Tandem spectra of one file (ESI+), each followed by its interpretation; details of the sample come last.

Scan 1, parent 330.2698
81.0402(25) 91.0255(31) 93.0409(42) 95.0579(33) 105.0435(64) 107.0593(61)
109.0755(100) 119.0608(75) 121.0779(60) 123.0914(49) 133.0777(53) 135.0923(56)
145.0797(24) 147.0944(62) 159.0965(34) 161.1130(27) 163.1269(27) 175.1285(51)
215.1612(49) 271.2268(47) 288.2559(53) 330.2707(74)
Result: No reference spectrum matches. Formula: undetermined. Low-mass fragments fit 123.0914 C7H11N2+, 119.0608 C7H7N2+, 109.0755 C6H9N2+. RT = 8.8 min

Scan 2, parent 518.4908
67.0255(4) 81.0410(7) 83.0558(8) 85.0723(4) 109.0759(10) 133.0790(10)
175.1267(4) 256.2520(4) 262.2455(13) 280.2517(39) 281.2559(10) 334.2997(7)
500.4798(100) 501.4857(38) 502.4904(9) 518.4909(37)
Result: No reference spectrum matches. Formula: undetermined. Precursor loses H2O to 500.4798. Low-mass fragments fit 109.0759 C6H9N2+. RT = 9.0 min

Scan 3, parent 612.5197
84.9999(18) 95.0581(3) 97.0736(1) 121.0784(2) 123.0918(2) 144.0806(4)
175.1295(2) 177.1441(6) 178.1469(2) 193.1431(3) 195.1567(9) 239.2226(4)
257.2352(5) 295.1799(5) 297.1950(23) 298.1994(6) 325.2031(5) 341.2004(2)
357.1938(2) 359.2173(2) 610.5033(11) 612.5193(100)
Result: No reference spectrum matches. Formula: undetermined. Low-mass fragments fit 144.0806 C10H10N+, 123.0918 C7H11N2+. RT = 9.1 min

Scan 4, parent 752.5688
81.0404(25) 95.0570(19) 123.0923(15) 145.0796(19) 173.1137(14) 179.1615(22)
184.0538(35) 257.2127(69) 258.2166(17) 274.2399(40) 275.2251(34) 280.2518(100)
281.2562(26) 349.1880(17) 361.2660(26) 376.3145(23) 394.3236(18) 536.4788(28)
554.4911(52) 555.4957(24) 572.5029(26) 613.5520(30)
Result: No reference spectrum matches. Formula: undetermined. Precursor loses C6H12O6 to 572.5029. RT = 9.4 min

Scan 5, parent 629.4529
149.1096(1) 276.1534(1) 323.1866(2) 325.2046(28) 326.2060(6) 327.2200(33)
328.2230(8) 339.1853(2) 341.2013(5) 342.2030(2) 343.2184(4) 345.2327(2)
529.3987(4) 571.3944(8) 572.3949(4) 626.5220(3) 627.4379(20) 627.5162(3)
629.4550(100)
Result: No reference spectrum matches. Formula candidates: C33H67NaO7P+, score 0.22. RT = 9.4 min

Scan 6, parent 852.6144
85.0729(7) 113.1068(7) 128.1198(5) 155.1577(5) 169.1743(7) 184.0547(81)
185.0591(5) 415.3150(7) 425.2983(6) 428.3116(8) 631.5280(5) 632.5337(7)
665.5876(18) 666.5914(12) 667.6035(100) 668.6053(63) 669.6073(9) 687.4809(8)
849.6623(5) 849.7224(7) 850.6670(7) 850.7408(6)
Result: Tentative composition C48H87NO9P+. RT = 9.4 min

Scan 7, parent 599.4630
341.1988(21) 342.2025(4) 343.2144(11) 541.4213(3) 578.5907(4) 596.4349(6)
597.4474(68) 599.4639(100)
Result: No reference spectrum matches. Formula candidates: C33H63N2O7+, score 0.60. The first would be C33H62N2O7 as [M+H]+. RT = 9.6 min

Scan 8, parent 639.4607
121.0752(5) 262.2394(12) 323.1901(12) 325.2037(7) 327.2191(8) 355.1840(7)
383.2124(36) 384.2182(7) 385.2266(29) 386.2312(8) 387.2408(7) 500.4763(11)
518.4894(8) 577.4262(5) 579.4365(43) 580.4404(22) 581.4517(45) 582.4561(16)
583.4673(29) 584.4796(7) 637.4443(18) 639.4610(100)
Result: Tentative composition C38H64NaO6+. RT = 10.0 min

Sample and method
Organism: Sarcophyton glaucum
Instrument: maXis
Extract: dichloromethane-methanol (1:1)
Genotype: clade D
Latitude and longitude as deposited: 7.18 N, 134.36 E
Material: soft coral tissue, dried
Method: C18 reverse phase, ESI positive, maXis
Dataset: Sarcophyton coral samples from Palau
Accession: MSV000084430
